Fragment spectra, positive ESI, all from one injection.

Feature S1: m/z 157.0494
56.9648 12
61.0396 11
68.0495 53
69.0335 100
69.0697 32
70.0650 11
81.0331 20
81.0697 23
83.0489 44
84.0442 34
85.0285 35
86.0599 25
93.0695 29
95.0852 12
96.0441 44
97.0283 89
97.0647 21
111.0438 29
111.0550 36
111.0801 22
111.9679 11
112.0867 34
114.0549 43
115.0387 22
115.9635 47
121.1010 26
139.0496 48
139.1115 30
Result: Losses from the precursor: C2H2O to 115.0387, CH2O2 to 111.0438, C2H4O2 to 97.0283, C2H2O3 to 83.0489. Low-mass fragments fit 115.0387 C5H7O3+, 111.0550 C5H7N2O+, 111.0438 C6H7O2+, 97.0647 C6H9O+, 97.0283 C5H5O2+, 96.0441 C5H6NO+, 85.0285 C4H5O2+, 84.0442 C4H6NO+, 83.0489 C5H7O+, 81.0697 C6H9+, 81.0331 C5H5O+, 69.0697 C5H9+, 69.0335 C4H5O+. Often a marker: 84.0442 (glutamate or glutamine fragment); isomers are possible. Eluted at 1.4 min.

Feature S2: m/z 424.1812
85.0280 8 C4H5O2+
96.0441 2
97.0284 3
103.0536 2
121.0649 2
131.0488 3
134.8351 2
135.8411 2
137.0594 3
140.0463 2
149.0593 12 C9H9O2+
155.0701 3
159.0438 3
167.0700 100 C9H11O3+
168.0737 2
177.0543 82 C10H9O3+
178.0574 4
190.8747 2
191.0698 2
195.0637 2
198.8557 2
209.0805 76 C11H13O4+
209.1006 3
210.0842 3
227.0912 37 C11H15O5+
233.9398 2
247.8539 2
250.2355 2
Result: [M+NH4]+ of C17H26O11; a weak lead is COc1cc(C(O)C(CO)OC2OC(CO)C(O)C(O)C2O)cc(OC)c1O or something close to it. Eluted at 1.5 min.
Chance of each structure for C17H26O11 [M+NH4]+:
- 15% COc1cc(C(O)C(O)CO)cc(OC)c1OC1OC(CO)C(O)C(O)C1O
- 13% COc1cc(C(O)C(CO)OC2OC(CO)C(O)C(O)C2O)cc(OC)c1O
- 12% COc1cc(C(OC2OC(CO)C(O)C(O)C2O)C(O)CO)cc(OC)c1O
- 3% COc1cc(C(O)C(O)COC2OC(CO)C(O)C(O)C2O)cc(OC)c1O
- 57% something else

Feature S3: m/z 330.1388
57.0336 18 C3H5O+
61.0285 19 C2H5O2+
69.0335 95 C4H5O+
71.0490 7 C4H7O+
73.0284 46 C3H5O2+
75.0258 8
81.0334 6 C5H5O+
83.0489 19 C5H7O+
85.0283 100 C4H5O2+
87.0439 22 C4H7O2+
91.0389 7 C3H7O3+
91.0541 47 C7H7+
97.0283 97 C5H5O2+
98.9840 67
99.0439 8 C5H7O2+
109.0284 7 C6H5O2+
111.0437 8 C6H7O2+
115.0389 45 C5H7O3+
127.0386 49 C6H7O3+
129.0542 31 C6H9O3+
133.0495 21 C5H9O4+
136.0616 7
145.0494 28 C6H9O4+
147.0653 3
149.0234 22 C8H5O3+
241.0713 4
292.8252 4
326.8551 4
Result: Best ion formula, uncertain: C11H24NO10+. Eluted at 1.5 min.
Chance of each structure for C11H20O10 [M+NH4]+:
- 12% Vicianose, OC1COC(OCC2OC(O)C(O)C(O)C2O)C(O)C1O
- 6% beta-Gal-(1->3)-Ara, OCC1OC(OC2C(O)COC(O)C2O)C(O)C(O)C1O
- 5% 2-O-b-Galactopyranosyl-xylose, OCC1OC(OC2C(O)OCC(O)C2O)C(O)C(O)C1O
- 5% sambubiose, OCC1OC(O)C(OC2OCC(O)C(O)C2O)C(O)C1O
- 4% Galactose-beta-1,4-xylose, OCC1OC(OC2COC(O)C(O)C2O)C(O)C(O)C1O
- 68% something else

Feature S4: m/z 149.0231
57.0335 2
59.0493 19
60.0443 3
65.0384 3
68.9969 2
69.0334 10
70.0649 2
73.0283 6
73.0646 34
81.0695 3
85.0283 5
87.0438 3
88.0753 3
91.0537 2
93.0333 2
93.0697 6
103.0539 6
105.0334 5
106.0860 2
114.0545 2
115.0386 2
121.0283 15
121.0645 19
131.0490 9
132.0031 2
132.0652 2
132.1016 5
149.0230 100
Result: Best ion formula, uncertain: C8H5O3+. This scan alone may not settle the call. Eluted at 1.5 min.

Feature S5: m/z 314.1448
57.0336 5 C3H5O+
69.0333 13 C4H5O+
71.0490 30 C4H7O+
73.0281 2
75.0439 2
83.0487 2
85.0282 37 C4H5O2+
87.0439 4 C4H7O2+
91.0541 100 C7H7+
92.0573 10
97.0282 18 C5H5O2+
99.0436 4 C5H7O2+
109.0283 2
111.0439 5 C6H7O2+
115.0385 6 C5H7O3+
117.0546 4
127.0384 4
129.0544 15 C6H9O3+
136.0615 7
145.0492 2
147.0650 2
149.0231 44 C8H5O3+
149.0591 6 C9H9O2+
150.0265 6
153.0177 12 C7H5O4+
198.1235 2
213.0867 2
225.0758 4
Result: Best ion formula, uncertain: C11H24NO9+. Another ion of the same compound would help confirm this. Eluted at 1.5 min.

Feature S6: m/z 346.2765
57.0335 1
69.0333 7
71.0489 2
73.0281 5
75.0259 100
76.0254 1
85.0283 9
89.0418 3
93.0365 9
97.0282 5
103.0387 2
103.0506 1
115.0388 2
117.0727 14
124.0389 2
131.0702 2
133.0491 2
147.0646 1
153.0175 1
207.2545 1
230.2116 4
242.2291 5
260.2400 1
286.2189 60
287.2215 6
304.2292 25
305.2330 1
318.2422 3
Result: Losses from the precursor: C3H6 to 304.2292. Low-mass fragments fit 97.0282 C5H5O2+, 85.0283 C4H5O2+, 69.0333 C4H5O+. Ranked ion formulas (unconfirmed): C19H40NO2S+ 0.09. Eluted at 1.5 min.

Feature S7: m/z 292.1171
57.0338 1
69.0335 2
71.0489 2
81.0332 1
84.0443 2
85.0280 7 C4H5O2+
87.0435 1
96.0442 55 C5H6NO+
97.0285 5 C5H5O2+
97.0478 1
109.0278 1
111.0435 2
119.0489 22 C8H7O+
137.0595 100 C8H9O2+
138.0625 9
147.0438 86 C9H7O2+
148.0480 2
151.0744 1
161.0596 2
179.0698 34 C10H11O3+
180.0735 2
292.1175 8 C15H18NO5+ (precursor)
Result: Best ion formula, uncertain: C15H18NO5+. Eluted at 1.5 min.

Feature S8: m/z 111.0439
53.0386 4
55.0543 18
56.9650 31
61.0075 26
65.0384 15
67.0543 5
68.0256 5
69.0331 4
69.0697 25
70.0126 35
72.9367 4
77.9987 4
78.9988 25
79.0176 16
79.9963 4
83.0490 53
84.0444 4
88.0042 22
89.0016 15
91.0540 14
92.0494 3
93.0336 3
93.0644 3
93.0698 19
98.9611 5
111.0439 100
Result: Composition C6H7O2+; not identified further. Possibly formed in the source. Eluted at 1.5 min.

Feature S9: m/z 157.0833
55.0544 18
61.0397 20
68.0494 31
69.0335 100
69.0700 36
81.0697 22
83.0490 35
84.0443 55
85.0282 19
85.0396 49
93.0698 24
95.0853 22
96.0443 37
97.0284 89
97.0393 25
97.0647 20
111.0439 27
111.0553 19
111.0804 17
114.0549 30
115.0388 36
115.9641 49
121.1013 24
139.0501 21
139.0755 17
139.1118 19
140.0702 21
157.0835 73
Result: Best ion formula, uncertain: C6H14NaO3+. This scan alone may not settle the call. Much of the strong signal is not assigned to this ion. Eluted at 1.6 min.

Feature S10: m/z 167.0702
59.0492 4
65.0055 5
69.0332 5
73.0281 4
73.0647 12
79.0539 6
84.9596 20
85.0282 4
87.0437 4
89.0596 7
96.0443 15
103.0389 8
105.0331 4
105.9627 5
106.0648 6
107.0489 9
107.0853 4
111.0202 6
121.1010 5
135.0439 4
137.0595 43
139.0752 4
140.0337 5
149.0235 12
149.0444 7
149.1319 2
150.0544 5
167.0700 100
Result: Ion C9H11O3+, likely [M+H]+ of C9H10O3; structure open. Eluted at 1.6 min.

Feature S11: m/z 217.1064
55.0543 5 C4H7+
69.0333 5 C4H5O+
69.0698 15 C5H9+
71.0601 5
73.0393 6
83.0490 25 C5H7O+
84.0444 7
85.0392 6
89.0593 4 C4H9O2+
96.0441 8
97.0282 5 C5H5O2+
101.0597 9 C5H9O2+
102.0662 7
111.0439 51 C6H7O2+
111.1165 8 C8H15+
123.0435 4 C7H7O2+ (loss of C3H10O3)
128.0702 10
145.0721 10
153.0545 4
155.0700 100 C8H11O3+ (loss of C2H6O2)
172.0964 27
173.0806 83 C8H13O4+ (loss of C2H4O)
174.0839 5
175.0710 5
190.0491 13
199.0963 7 C10H15O4+ (loss of H2O)
200.0713 10
217.1066 53 C10H17O5+ (precursor)
Result: [M+H]+ of C10H16O5; best candidate, uncertain: Lactone G (AA-DEG), O=C1CCCCC(=O)OCCOCCO1. Eluted at 1.6 min.
Chance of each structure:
- 64% Lactone G (AA-DEG), O=C1CCCCC(=O)OCCOCCO1 as [M+H]+
- 7% bis(2-hydroxyethyl) hexanedioate, O=C(CCCCC(=O)OCCO)OCCO as [M+H-H2O]+
- 6% 6-[2-(2-hydroxyethoxy)ethoxy]-6-oxohexanoic acid, O=C(O)CCCCC(=O)OCCOCCO as [M+H-H2O]+
- 23% something else

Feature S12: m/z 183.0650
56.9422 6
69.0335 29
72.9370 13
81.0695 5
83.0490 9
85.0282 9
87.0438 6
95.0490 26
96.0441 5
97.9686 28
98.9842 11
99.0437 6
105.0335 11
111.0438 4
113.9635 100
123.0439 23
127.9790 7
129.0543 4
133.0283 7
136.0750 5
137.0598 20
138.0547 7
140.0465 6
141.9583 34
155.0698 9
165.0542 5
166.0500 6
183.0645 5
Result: Ion C9H11O4+, likely [M+H]+ of C9H10O4; structure open. Much of the strong signal is not assigned to this ion. Eluted at 1.6 min.

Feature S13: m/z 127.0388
53.0387 6 C4H5+ (loss of C2H2O3)
55.0179 4 C3H3O+ (loss of C3H4O2)
55.0543 12 C4H7+ (loss of C2O3)
56.9648 4
67.0544 21
67.9346 3
69.0334 47 C4H5O+ (loss of C2H2O2)
69.0698 6
71.0488 18 C4H7O+ (loss of C2O2)
79.0541 16
81.0333 73 C5H5O+ (loss of CH2O2)
81.0697 53
82.0649 23
83.0491 20 C5H7O+ (loss of CO2)
83.0853 19
84.0443 27
85.0281 22 C4H5O2+ (loss of C2H2O)
85.0393 4
85.0647 12
97.0281 22 C5H5O2+ (loss of CH2O)
99.0438 18 C5H7O2+ (loss of CO)
100.0755 17
108.0441 43
109.0281 43 C6H5O2+ (loss of H2O)
109.0646 16
109.1011 47
110.0598 6
127.0387 100 C6H7O3+ (precursor)
Result: Best ion formula, uncertain: C6H7O3+. Eluted at 1.6 min.

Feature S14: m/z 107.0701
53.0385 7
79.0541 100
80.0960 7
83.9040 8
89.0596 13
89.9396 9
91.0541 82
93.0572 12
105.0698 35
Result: Composition C4H11O3+; not identified further. Eluted at 1.6 min.

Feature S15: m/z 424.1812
69.0331 2
85.0281 6 C4H5O2+
96.0442 2
97.0282 4
113.0233 7 C5H5O3+
121.0649 3
131.0489 2
133.0283 1
137.0597 5 C8H9O2+
149.0600 13 C9H9O2+
149.1094 1
153.0189 1
155.0697 4
159.0441 4 C10H7O2+
165.0545 3
167.0330 2
167.0702 100 C9H11O3+
168.0738 4
177.0545 70 C10H9O3+
178.0582 4
181.0853 4
191.0702 5 C11H11O3+
193.0871 1
194.0578 1
197.0813 4 C10H13O4+
209.0808 67 C11H13O4+
210.0838 3
227.0911 27 C11H15O5+
Result: [M+NH4]+ of C17H26O11; a weak lead is COc1cc(C(O)C(CO)OC2OC(CO)C(O)C(O)C2O)cc(OC)c1O or something close to it. Eluted at 1.7 min.
Chance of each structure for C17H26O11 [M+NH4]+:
- 15% COc1cc(C(O)C(O)CO)cc(OC)c1OC1OC(CO)C(O)C(O)C1O
- 13% COc1cc(C(O)C(CO)OC2OC(CO)C(O)C(O)C2O)cc(OC)c1O
- 12% COc1cc(C(OC2OC(CO)C(O)C(O)C2O)C(O)CO)cc(OC)c1O
- 3% COc1cc(C(O)C(O)COC2OC(CO)C(O)C(O)C2O)cc(OC)c1O
- 57% something else

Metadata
Organisms in the study include: Bacteria, Fungi
Acquired on: Q Exactive Plus
Study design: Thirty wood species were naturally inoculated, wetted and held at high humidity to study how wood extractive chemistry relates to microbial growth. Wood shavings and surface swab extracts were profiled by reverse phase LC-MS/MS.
Material: wood shavings extract
Method: reverse phase LC-MS/MS, Q Exactive Plus
Dataset: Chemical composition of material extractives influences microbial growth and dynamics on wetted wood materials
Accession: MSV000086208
